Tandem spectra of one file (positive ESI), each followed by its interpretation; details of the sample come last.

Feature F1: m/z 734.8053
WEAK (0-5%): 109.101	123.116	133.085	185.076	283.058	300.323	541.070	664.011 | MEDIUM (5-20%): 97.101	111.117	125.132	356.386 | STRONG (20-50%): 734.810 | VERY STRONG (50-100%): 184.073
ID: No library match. No confident formula. Fragments with one fitting formula: 125.132 C9H17+, 111.117 C8H15+, 97.101 C7H13+. Eluted at 72.1 min.

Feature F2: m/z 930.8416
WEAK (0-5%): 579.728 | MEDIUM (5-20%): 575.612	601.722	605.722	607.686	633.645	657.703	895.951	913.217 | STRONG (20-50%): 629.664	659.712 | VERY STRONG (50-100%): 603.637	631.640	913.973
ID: Best ion formula, uncertain: C59H112NO6+. Eluted at 71.7 min.

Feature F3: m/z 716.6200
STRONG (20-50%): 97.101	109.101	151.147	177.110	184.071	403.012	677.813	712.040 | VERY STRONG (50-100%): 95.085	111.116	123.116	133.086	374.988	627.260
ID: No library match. Candidate ion formulas, none certain: C45H82NO5+ (63% of fragment height). Fragments with one fitting formula: 123.116 C9H15+, 111.116 C8H15+, 109.101 C8H13+, 97.101 C7H13+, 95.085 C7H11+. Eluted at 71.3 min.

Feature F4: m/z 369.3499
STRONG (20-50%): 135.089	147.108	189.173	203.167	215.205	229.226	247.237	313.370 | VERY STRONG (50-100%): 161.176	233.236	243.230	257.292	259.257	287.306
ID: Composition C27H45+; not identified further. This scan alone may not settle the call. Much of the strong signal is not assigned to this ion. Eluted at 71.0 min.

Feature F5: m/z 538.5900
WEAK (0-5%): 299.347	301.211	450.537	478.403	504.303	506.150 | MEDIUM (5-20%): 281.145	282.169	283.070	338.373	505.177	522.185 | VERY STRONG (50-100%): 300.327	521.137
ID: Best ion formula, uncertain: C36H76NO+. Eluted at 72.1 min.

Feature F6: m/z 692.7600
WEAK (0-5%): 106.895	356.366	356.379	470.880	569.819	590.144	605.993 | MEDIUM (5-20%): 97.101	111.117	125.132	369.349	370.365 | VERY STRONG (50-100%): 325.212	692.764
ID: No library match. No confident formula. Fragments with one fitting formula: 125.132 C9H17+, 111.117 C8H15+, 97.101 C7H13+. Eluted at 71.2 min.

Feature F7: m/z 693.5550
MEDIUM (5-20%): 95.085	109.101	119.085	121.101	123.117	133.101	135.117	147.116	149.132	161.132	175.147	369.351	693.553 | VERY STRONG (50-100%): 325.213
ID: Likely the lipid CE 20:5 (C47H74O2, [M+Na]+). Eluted at 71.1 min.
Peaks: m/z 95.085 C7H11+; m/z 109.101 C8H13+; m/z 119.085 C9H11+; m/z 121.101 C9H13+; m/z 123.117 C9H15+; m/z 133.101 C10H13+; m/z 135.117 C10H15+; m/z 147.116 C11H15+; m/z 149.132 C11H17+; m/z 161.132 C12H17+; m/z 175.147 C13H19+; m/z 693.553 precursor

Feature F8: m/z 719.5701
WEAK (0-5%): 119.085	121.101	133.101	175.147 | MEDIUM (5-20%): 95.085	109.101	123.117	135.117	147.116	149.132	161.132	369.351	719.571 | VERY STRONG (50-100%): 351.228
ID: Likely the lipid CE 22:6 (C49H76O2, [M+Na]+). Eluted at 71.3 min.
Peaks: m/z 95.085 C7H11+; m/z 109.101 C8H13+; m/z 123.117 C9H15+; m/z 135.117 C10H15+; m/z 147.116 C11H15+; m/z 149.132 C11H17+; m/z 161.132 C12H17+; m/z 175.147 C13H19+; m/z 719.571 precursor

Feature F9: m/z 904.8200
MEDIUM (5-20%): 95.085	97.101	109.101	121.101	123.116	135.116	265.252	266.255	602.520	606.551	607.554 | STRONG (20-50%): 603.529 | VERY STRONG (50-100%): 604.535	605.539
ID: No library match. No confident formula. Fragments with one fitting formula: 135.116 C10H15+, 123.116 C9H15+, 121.101 C9H13+, 109.101 C8H13+, 97.101 C7H13+, 95.085 C7H11+. Eluted at 71.0 min.

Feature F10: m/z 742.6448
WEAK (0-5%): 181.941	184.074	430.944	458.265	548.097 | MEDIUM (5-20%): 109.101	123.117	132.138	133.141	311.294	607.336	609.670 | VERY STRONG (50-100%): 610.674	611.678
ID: Best ion formula, uncertain: C51H84NO2+. This scan alone may not settle the call. Much of the strong signal is not assigned to this ion. Eluted at 71.9 min.

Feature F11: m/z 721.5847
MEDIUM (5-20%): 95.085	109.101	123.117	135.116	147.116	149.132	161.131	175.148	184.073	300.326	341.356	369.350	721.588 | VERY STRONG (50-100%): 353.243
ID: Tentatively the lipid CE 22:5 (C49H78O2, [M+Na]+). Eluted at 72.0 min.
Peaks: m/z 95.085 C7H11+; m/z 109.101 C8H13+; m/z 123.117 C9H15+; m/z 135.116 C10H15+; m/z 147.116 C11H15+; m/z 149.132 C11H17+; m/z 161.131 C12H17+; m/z 175.148 C13H19+; m/z 721.588 precursor

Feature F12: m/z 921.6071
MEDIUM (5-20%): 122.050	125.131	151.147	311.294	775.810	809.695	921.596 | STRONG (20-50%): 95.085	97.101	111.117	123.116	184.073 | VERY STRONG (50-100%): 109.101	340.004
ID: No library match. No confident formula. Fragments with one fitting formula: 125.131 C9H17+, 123.116 C9H15+, 111.117 C8H15+, 109.101 C8H13+, 97.101 C7H13+, 95.085 C7H11+. Eluted at 71.1 min.

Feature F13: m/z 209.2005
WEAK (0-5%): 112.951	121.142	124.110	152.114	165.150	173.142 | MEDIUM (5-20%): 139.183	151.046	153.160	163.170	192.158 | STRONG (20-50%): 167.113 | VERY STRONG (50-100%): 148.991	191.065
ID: Composition C13H25N2+; not identified further. This scan alone may not settle the call. Much of the strong signal is not assigned to this ion. Eluted at 70.8 min.

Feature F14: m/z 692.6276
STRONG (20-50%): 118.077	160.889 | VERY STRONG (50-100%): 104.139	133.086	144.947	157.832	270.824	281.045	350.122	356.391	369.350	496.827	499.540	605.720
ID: Best ion formula, uncertain: C47H82NO2+. This scan alone may not settle the call. Eluted at 72.1 min.

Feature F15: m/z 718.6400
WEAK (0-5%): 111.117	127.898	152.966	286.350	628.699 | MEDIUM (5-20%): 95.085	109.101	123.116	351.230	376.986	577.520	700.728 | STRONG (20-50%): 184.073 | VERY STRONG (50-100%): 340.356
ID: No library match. No confident formula. Fragments with one fitting formula: 123.116 C9H15+, 109.101 C8H13+. Eluted at 71.8 min.

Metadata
Sample origin: Homo sapiens
Acquired on: LTQ Orbitrap Velos
Preparation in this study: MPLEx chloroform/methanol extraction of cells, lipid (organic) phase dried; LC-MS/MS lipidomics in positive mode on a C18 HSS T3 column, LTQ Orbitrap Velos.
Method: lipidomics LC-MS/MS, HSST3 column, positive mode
Time: 36 h
Treatment: icMERS-CoV infection
Material: primary lung fibroblasts
Project: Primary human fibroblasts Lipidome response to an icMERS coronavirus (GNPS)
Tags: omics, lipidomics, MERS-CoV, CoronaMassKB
